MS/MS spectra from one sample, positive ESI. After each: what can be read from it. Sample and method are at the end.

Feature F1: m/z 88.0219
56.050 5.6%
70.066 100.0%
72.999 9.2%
Low-mass fragments fit 56.050 C3H6N+. Retention time: 1357 s. Energy setting: 30.

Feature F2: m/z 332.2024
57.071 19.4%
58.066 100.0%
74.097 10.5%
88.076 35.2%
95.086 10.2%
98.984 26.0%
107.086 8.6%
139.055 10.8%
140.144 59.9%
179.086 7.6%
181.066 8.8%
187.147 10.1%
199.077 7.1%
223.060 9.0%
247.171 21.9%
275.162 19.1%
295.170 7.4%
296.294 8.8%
Low-mass fragments fit 140.144 C9H18N+, 107.086 C8H11+, 95.086 C7H11+, 88.076 C4H10NO+, 74.097 C4H12N+. Retention time: 796 s. Energy setting: 30.

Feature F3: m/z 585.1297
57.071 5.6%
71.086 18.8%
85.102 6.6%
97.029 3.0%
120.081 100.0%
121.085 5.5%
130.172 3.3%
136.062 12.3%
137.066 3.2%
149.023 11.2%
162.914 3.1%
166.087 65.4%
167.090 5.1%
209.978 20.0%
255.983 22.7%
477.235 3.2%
Low-mass fragments fit 166.087 C9H12NO2+, 136.062 C5H6N5+, 120.081 C8H10N+, 85.102 C6H13+, 71.086 C5H11+. Commonly read as 120.081 (phenylalanine immonium), though other structures fit. The spectrum may be mixed. Retention time: 240 s. Energy setting: 30.

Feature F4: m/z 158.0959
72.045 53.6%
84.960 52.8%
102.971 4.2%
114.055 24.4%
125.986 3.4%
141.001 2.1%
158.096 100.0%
No annotation. Retention time: 1136 s. Energy setting: 30.

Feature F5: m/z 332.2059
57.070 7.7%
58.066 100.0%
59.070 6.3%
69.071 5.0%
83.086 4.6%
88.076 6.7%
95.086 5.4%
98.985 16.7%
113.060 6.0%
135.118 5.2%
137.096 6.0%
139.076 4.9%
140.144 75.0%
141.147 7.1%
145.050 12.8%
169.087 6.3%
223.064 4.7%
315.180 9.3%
Low-mass fragments fit 140.144 C9H18N+, 137.096 C9H13O+, 135.118 C10H15+, 113.060 C6H9O2+, 95.086 C7H11+, 88.076 C4H10NO+, 57.070 C4H9+. Retention time: 767 s. Energy setting: 30.

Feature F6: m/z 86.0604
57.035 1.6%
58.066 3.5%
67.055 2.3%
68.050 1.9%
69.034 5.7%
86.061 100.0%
Likely formula C4H7NO ([M+H]+, ion C4H8NO+). Retention time: 1656 s. Energy setting: 30.
Annotated peaks: 57.035 C3H5O+ (loss of CH3N) | 58.066 C3H8N+ (loss of CO) | 68.050 C4H6N+ (loss of H2O) | 69.034 C4H5O+ (loss of NH3) | 86.061 C4H8NO+ precursor
Structure candidates for C4H7NO [M+H]+, most likely first: Methacrylamide, C=C(C)C(N)=O (0.14) | 2-methylazetidin-3-one, CC1NCC1=O (0.04) | crotonoamide, CC=CC(N)=O (0.04) | 2-(aminomethyl)prop-2-enal, C=C(C=O)CN (0.04) | 2-aminocyclopropane-1-carbaldehyde, NC1CC1C=O (0.04) | none of these (0.70)

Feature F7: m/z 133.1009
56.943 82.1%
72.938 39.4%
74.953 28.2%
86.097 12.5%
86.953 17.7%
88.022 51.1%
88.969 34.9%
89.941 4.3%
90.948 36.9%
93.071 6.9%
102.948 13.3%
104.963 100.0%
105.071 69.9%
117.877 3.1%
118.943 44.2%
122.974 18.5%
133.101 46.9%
Losses from the precursor: C2H4 to 105.071. Low-mass fragments fit 105.071 C8H9+, 93.071 C7H9+. Retention time: 859 s. Energy setting: 30.

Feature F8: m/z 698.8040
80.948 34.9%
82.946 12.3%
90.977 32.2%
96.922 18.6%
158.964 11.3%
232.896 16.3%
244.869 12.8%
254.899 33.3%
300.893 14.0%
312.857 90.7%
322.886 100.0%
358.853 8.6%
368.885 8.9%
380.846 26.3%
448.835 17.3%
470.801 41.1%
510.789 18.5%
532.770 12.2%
Reads as inorganic or metal-containing ion. Retention time: 66 s. Energy setting: 30.

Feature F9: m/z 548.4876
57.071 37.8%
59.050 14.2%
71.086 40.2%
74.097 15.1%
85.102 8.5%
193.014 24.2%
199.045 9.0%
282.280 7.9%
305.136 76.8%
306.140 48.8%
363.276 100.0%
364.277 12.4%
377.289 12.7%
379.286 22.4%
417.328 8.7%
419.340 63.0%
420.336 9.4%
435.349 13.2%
Low-mass fragments fit 85.102 C6H13+, 74.097 C4H12N+. Retention time: 1104 s. Energy setting: 30.

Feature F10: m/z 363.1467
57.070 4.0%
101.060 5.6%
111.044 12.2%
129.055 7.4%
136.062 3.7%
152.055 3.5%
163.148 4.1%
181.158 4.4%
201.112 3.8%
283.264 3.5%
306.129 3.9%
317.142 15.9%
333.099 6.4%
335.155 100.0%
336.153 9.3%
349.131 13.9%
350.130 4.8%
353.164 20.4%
Low-mass fragments fit 129.055 C6H9O3+, 111.044 C6H7O2+, 101.060 C5H9O2+. Retention time: 907 s. Energy setting: 30.

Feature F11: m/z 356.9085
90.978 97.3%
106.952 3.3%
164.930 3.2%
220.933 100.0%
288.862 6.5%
Reads as inorganic or metal-containing ion. Retention time: 64 s. Energy setting: 30.

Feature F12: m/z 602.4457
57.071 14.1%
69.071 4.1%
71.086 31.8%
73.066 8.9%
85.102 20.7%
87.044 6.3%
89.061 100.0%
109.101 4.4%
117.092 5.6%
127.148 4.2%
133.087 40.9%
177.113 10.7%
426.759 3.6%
[M+NH4]+ of C29H60O11; best candidate, uncertain: CCCCCCCCCOCCOCCOCCOCCOCCOCCOCCOCCOCCOCCO. Class: Organooxygen compounds. Retention time: 967 s. Energy setting: 30.
Annotated peaks: 57.071 C4H9+ | 69.071 C5H9+ | 71.086 C5H11+ | 73.066 C4H9O+ | 85.102 C6H13+ | 87.044 C4H7O2+ | 89.061 C4H9O2+ | 109.101 C8H13+ | 117.092 C6H13O2+ | 127.148 C9H19+ | 133.087 C6H13O3+ | 177.113 C8H17O4+
Structure candidates for C29H60O11 [M+NH4]+, most likely first: CCCCCCCCCOCCOCCOCCOCCOCCOCCOCCOCCOCCOCCO (0.60) | none of these (0.40)

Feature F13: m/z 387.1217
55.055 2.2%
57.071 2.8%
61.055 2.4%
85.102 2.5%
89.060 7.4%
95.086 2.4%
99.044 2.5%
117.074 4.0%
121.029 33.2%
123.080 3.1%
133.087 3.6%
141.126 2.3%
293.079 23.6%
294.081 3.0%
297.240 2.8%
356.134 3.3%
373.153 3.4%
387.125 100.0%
Tentative composition C24H19O5+. Retention time: 829 s. Energy setting: 30.
Annotated peaks: 55.055 C4H7+ | 57.071 C4H9+ | 99.044 C5H7O2+ | 121.029 C7H5O2+ | 123.080 C8H11O+ | 387.125 C24H19O5+ precursor

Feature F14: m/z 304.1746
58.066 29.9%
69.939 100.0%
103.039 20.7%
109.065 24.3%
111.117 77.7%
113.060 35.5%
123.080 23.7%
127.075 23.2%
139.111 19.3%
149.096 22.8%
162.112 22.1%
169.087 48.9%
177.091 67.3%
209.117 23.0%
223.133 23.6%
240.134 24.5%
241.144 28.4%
Tentative composition C14H26NO6+. This scan alone may not settle the call. Retention time: 631 s. Energy setting: 30.
Annotated peaks: 58.066 C3H8N+ | 103.039 C4H7O3+ | 109.065 C7H9O+ (loss of C7H17NO5) | 111.117 C8H15+ (loss of C6H11NO6) | 113.060 C6H9O2+ (loss of C8H17NO4) | 123.080 C8H11O+ (loss of C6H15NO5) | 139.111 C9H15O+ (loss of C5H11NO5) | 149.096 C10H13O+ (loss of C4H13NO5) | 169.087 C9H13O3+ (loss of C5H13NO3) | 177.091 C11H13O2+ (loss of C3H13NO4) | 209.117 C12H17O3+ (loss of C2H9NO3) | 223.133 C13H19O3+ (loss of CH7NO3) | 241.144 C13H21O4+ (loss of CH5NO2)

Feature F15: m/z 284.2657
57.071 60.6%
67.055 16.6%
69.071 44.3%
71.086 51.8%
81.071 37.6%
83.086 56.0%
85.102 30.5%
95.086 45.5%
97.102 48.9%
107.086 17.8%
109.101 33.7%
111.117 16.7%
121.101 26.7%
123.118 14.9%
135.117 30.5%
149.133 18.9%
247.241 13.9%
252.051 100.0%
The ion is C18H35O2+. What was isolated is the M+1 isotope of that ion. Retention time: 1024 s. Energy setting: 30.

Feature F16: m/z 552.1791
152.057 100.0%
Not annotated. Retention time: 176 s. Energy setting: 30.

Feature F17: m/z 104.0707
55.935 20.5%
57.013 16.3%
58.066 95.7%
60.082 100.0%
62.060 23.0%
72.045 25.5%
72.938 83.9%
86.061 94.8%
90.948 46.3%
Likely formula C4H9NO2 ([M+H]+, ion C4H10NO2+). Retention time: 1651 s. Energy setting: 30.
Annotated peaks: 58.066 C3H8N+ (loss of CH2O2) | 60.082 C3H10N+ (loss of CO2) | 62.060 C2H8NO+ (loss of C2H2O) | 72.045 C3H6NO+ (loss of CH4O) | 86.061 C4H8NO+ (loss of H2O)

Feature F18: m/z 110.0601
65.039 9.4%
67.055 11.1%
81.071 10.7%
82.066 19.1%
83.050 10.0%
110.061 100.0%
Tentative composition C6H8NO+. Retention time: 242 s. Energy setting: 30.
Annotated peaks: 65.039 C5H5+ (loss of CH3NO) | 67.055 C5H7+ (loss of HNCO) | 82.066 C5H8N+ (loss of CO) | 83.050 C5H7O+ (loss of HCN) | 110.061 C6H8NO+ precursor

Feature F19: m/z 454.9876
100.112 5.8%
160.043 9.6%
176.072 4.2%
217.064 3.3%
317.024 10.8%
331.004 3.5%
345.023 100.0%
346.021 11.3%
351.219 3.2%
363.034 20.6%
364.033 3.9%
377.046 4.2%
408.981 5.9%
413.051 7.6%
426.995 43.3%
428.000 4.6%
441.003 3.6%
Losses from the precursor: CO to 426.995. Low-mass fragments fit 100.112 C6H14N+. Retention time: 598 s. Energy setting: 30.

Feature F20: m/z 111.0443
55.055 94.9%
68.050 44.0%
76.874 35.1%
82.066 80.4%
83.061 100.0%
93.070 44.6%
Tentative composition C6H7O2+. This scan alone may not settle the call. Retention time: 155 s. Energy setting: 30.

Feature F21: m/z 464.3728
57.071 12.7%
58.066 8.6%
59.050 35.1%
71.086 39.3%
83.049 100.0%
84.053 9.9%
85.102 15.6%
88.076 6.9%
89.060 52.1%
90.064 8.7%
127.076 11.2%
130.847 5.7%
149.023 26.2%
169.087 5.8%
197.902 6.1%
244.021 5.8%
Tentative composition C28H50NO4+. Retention time: 807 s. Energy setting: 30.
Annotated peaks: 57.071 C4H9+ | 59.050 C3H7O+ | 71.086 C5H11+ | 83.049 C5H7O+ | 85.102 C6H13+ | 127.076 C7H11O2+ | 149.023 C8H5O3+ | 169.087 C9H13O3+

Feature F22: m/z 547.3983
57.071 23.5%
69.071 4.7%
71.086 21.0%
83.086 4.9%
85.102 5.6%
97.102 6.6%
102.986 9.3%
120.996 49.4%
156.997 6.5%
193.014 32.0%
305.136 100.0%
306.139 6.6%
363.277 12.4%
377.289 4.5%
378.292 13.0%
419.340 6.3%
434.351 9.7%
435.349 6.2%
Likely formula C33H54O6 ([M+H]+, ion C33H55O6+). Retention time: 1003 s. Energy setting: 30.

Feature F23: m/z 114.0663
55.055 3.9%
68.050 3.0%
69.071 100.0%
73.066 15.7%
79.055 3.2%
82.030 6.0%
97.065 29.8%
Likely formula C4H7N3O ([M+H]+, ion C4H8N3O+). Some main peaks are unassigned, so the spectrum may be mixed. Retention time: 374 s. Energy setting: 30.

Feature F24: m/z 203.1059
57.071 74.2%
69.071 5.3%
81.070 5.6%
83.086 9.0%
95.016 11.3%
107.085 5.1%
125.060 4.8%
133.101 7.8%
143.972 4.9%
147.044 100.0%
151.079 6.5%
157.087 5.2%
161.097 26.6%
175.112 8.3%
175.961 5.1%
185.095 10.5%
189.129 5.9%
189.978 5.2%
The ion is C13H15O2+. This scan alone may not settle the call. Retention time: 919 s. Energy setting: 30.
Annotated peaks: 57.071 C4H9+ (loss of C9H6O2) | 69.071 C5H9+ (loss of C8H6O2) | 81.070 C6H9+ (loss of C7H6O2) | 83.086 C6H11+ (loss of C7H4O2) | 125.060 C7H9O2+ (loss of C6H6) | 133.101 C10H13+ (loss of C3H2O2) | 147.044 C9H7O2+ (loss of C4H8) | 161.097 C11H13O+ (loss of C2H2O) | 175.112 C12H15O+ (loss of CO)

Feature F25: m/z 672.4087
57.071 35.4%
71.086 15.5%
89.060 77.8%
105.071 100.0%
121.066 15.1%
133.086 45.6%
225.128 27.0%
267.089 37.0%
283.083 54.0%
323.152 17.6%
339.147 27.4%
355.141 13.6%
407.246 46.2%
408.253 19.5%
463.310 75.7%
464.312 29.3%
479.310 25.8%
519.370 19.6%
Low-mass fragments fit 133.086 C6H13O3+, 121.066 C8H9O+, 105.071 C8H9+, 89.060 C4H9O2+, 71.086 C5H11+. Commonly read as 133.086 (polyethylene glycol unit), 89.060 (polyethylene glycol unit), though other structures fit. Retention time: 1011 s. Energy setting: 30.

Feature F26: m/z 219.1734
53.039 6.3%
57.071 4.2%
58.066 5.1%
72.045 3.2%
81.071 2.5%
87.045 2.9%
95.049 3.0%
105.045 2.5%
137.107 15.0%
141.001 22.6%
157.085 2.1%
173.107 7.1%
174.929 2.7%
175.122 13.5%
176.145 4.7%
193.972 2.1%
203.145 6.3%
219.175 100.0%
Tentative composition C15H23O+. This spectrum alone may not be enough to confirm it. Retention time: 1139 s. Energy setting: 30.

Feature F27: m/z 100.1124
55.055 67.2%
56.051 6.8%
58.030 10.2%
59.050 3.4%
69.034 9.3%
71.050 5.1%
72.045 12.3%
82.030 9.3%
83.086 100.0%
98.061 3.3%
Losses from the precursor: NH3 to 83.086, C2H7N to 55.055. Low-mass fragments fit 83.086 C6H11+. Retention time: 207 s. Energy setting: 30.

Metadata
Source: Homo sapiens
Acquired on: Agilent 6545 QTOF
Sample: strain: MDA-MB-231; genotype: KDM2B knockdown (shKDM2B); material: breast cancer cells; extract: 80% methanol; chromatography: Reversed phase; Agilent InfityLab Poroshell 120 SB-C18 (100 x 2.1mm, 2.7um)
Title: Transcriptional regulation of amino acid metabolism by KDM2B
